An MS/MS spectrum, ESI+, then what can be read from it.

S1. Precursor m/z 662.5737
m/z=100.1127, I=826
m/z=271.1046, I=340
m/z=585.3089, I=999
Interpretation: Best ion formula, uncertain: C39H77NNaO5+. This ion alone may not settle the call. RT = 409 s

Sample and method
Run type: standard
Material: lipid standards
Method: QTOF positive mode
Data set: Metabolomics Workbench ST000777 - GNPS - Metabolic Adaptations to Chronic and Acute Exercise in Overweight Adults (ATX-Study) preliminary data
Tags: Metabolomics Workbench, ST000777, MS analysis
Accession: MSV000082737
